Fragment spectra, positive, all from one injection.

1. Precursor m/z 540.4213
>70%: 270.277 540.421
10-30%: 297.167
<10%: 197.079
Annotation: Best ion formula, uncertain: C31H58NO6+. This scan alone may not settle the call. Retention 29.0 min.
Assigned peaks: 540.421: C31H58NO6+ (precursor); 297.167: C16H25O5+; 270.277: C17H36NO+; 197.079: C10H13O4+

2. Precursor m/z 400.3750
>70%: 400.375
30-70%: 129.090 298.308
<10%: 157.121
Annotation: Best ion formula, uncertain: C24H50NO3+. Retention 29.0 min.
Assigned peaks: 400.375: C24H50NO3+ (precursor); 298.308: C19H40NO+; 129.090: C7H13O2+

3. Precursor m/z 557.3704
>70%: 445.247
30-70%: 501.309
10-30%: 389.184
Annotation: Precursor loses C4H8 to 501.309. Candidate ion formulas, none certain: C34H54O4P+ 0.42. Retention 29.1 min.

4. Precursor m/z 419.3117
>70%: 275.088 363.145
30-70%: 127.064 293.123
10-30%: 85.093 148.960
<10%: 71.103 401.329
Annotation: Ion formula C26H43O4+; adduct and structure open. This scan alone may not settle the call. Some main peaks are unassigned, so the spectrum may be mixed. Retention 29.3 min.

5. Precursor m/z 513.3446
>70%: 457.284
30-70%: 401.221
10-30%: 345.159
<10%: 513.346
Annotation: Best ion formula, uncertain: C32H50O3P+. Retention 29.3 min.
Assigned peaks: 513.346: C32H50O3P+ (precursor); 457.284: C28H42O3P+ (loss of C4H8); 401.221: C24H34O3P+; 345.159: C20H26O3P+
Chance of each structure for C32H49O3P [M+H]+: CC(C)COp1oc2c(C(C)(C)C)cc(C(C)(C)C)cc2c2cc(C(C)(C)C)cc(C(C)(C)C)c2o1: 0.12; CCCCOp1oc2c(C(C)(C)C)cc(C(C)(C)C)cc2c2cc(C(C)(C)C)cc(C(C)(C)C)c2o1 (in silico): 0.08; CC(C)COp1oc2c(CC(C)C)cc(CC(C)C)cc2c2cc(CC(C)C)cc(CC(C)C)c2o1: 0.04; none of these: 0.76

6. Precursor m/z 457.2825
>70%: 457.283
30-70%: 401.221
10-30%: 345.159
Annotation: Ion C28H42O3P+, likely [M+H]+ of C28H41O3P; structure open. Retention 29.4 min.
Assigned peaks: 457.283: C28H42O3P+ (precursor); 401.221: C24H34O3P+ (loss of C4H8); 345.159: C20H26O3P+
Chance of each structure for C28H41O3P [M+H]+: CC(C)(C)c1cc(C(C)(C)C)c2op(O)oc3c(C(C)(C)C)cc(C(C)(C)C)cc3c2c1: 0.27; none of these: 0.73

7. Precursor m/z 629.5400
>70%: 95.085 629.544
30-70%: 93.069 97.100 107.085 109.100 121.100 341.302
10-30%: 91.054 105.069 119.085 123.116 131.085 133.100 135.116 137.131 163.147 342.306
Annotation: Fragments with one fitting formula: 163.147 C12H19+, 137.131 C10H17+, 135.116 C10H15+, 133.100 C10H13+, 131.085 C10H11+, 123.116 C9H15+, 121.100 C9H13+, 119.085 C9H11+, 109.100 C8H13+, 107.085 C8H11+, 105.069 C8H9+, 97.100 C7H13+, 95.085 C7H11+, 93.069 C7H9+, 91.054 C7H7+. Often a marker: 91.054 (benzyl or tropylium); isomers are possible. Candidate ion formulas, none certain: C36H73N2O6+ 0.48. Retention 29.4 min.

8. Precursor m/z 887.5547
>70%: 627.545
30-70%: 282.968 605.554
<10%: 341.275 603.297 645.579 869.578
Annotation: Tentatively the lipid PI 38:4 (C47H83O13P, [M+H]+). This scan alone may not settle the call. Retention 29.5 min.
Assigned peaks: 645.579: C42H77O4+; 282.968: C3H8O13P+

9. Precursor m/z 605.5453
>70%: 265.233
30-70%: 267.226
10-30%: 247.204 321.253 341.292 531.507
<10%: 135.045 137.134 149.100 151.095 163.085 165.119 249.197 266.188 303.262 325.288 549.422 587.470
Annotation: Ion formula C39H73O4+; adduct and structure open. This scan alone may not settle the call. Retention 29.6 min.

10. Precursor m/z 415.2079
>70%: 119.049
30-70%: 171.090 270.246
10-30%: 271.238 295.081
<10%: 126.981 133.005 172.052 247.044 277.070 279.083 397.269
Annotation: Best ion formula, uncertain: C24H31O6+. Retention 29.9 min.

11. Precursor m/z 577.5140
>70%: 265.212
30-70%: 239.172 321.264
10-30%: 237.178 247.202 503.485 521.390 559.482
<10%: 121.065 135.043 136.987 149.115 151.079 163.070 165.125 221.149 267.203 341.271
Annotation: Ion formula C37H69O4+; adduct and structure open. This scan alone may not settle the call. Retention 29.9 min.

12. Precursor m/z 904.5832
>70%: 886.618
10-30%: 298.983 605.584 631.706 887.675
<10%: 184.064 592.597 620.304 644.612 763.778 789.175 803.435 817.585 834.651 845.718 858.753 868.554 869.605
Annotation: Best ion formula, uncertain: C47H87NO13P+. Some main peaks are unassigned, so the spectrum may be mixed. Retention 30.0 min.

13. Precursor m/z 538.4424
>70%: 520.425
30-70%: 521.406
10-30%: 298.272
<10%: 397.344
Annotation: Best ion formula, uncertain: C32H60NO5+. This scan alone may not settle the call. Retention 30.0 min.

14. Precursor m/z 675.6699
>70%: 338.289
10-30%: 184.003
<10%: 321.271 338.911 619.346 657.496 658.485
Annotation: Best ion formula, uncertain: C44H87N2O2+. This scan alone may not settle the call. Retention 30.0 min.

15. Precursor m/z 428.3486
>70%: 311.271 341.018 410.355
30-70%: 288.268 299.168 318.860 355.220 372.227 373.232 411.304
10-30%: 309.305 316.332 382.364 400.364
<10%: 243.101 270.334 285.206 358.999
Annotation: Best ion formula, uncertain: C28H46NO2+. This scan alone may not settle the call. Some main peaks are unassigned, so the spectrum may be mixed. Retention 30.1 min.

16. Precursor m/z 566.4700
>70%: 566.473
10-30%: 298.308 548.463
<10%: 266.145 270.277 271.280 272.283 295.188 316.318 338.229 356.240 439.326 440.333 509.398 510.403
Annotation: Candidate ion formulas, none certain: C34H64NO5+ 0.86; C32H65NNaO5+ 0.13. The first would be C34H63NO5 as [M+H]+. If C34H64NO5+: main product ions: 548.463 C34H62NO4+, 440.333 C25H46NO5+, 356.240 C19H34NO5+, 338.229 C19H32NO4+, 316.318 C19H42NO2+, 298.308 C19H40NO+, 295.188 C17H27O4+, 270.277 C17H36NO+. Retention 30.1 min.

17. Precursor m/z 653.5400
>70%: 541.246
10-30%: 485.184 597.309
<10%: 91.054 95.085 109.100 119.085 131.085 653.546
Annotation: Best ion formula, uncertain: C41H74NaO4+. This ion alone may not settle the call. Some main peaks are unassigned, so the spectrum may be mixed. Retention 30.2 min.

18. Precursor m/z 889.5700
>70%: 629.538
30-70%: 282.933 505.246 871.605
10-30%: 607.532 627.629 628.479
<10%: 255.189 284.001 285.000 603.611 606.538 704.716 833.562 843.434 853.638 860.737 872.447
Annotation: Tentatively the lipid PI 38:3 (C47H85O13P, [M+H]+). Retention 30.4 min.

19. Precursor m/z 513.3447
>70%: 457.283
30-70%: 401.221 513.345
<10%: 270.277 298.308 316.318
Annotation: Best ion formula, uncertain: C32H50O3P+. Retention 30.4 min.
Assigned peaks: 513.345: C32H50O3P+ (precursor); 457.283: C28H42O3P+ (loss of C4H8); 401.221: C24H34O3P+
Chance of each structure for C32H49O3P [M+H]+: CC(C)COp1oc2c(C(C)(C)C)cc(C(C)(C)C)cc2c2cc(C(C)(C)C)cc(C(C)(C)C)c2o1: 0.12; CCCCOp1oc2c(C(C)(C)C)cc(C(C)(C)C)cc2c2cc(C(C)(C)C)cc(C(C)(C)C)c2o1 (in silico): 0.08; CC(C)COp1oc2c(CC(C)C)cc(CC(C)C)cc2c2cc(CC(C)C)cc(CC(C)C)c2o1: 0.04; none of these: 0.76

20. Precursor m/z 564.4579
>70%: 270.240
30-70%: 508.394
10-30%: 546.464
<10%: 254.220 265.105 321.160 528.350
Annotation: Precursor loses C4H8 to 508.394. Candidate ion formulas, none certain: C34H62NO5+ 0.65. If C34H62NO5+: fragment formulas: 508.394 C30H54NO5+, 270.240 C16H32NO2+, 265.105 C14H17O5+. Retention 30.6 min.

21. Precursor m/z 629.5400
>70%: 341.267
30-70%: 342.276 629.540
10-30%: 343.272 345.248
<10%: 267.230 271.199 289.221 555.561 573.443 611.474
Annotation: Candidate ion formulas, none certain: C36H73N2O6+ 0.39. Retention 30.6 min.

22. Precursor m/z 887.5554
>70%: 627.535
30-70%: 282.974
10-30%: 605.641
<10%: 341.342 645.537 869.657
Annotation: Best ion formula, uncertain: C47H84O13P+. This scan alone may not settle the call. Retention 30.6 min.

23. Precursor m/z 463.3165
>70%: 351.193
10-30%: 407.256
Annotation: Precursor loses C4H8 to 407.256. Candidate ion formulas, none certain: C31H43O3+ 0.80; C23H47N2O5S+ 0.14. If C31H43O3+: assigned ions: 407.256 C27H35O3+, 351.193 C23H27O3+. Retention 30.6 min.

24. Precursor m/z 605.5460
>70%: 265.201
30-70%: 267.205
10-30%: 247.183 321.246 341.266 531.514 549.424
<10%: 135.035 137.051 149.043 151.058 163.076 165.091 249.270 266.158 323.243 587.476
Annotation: Ion formula C39H73O4+; adduct and structure open. This scan alone may not settle the call. Retention 30.7 min.

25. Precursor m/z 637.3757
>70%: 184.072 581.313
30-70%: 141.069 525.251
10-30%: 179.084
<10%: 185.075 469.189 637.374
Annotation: Precursor loses C4H8 to 581.313. Fragments with one fitting formula: 141.069 C11H9+. Candidate ion formulas, none certain: C32H53N4O9+ 0.08. Retention 30.7 min.

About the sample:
Source: Homo sapiens
Acquired on: LTQ Orbitrap Velos
Preparation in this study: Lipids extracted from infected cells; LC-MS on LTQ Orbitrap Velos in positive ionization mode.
Sample metadata: treatment: mock infection; time: 0 h post-infection; method: lipidomics, positive ionization, LTQ Orbitrap Velos; dose: MOI 5; strain: 2B4; material: cells
Study: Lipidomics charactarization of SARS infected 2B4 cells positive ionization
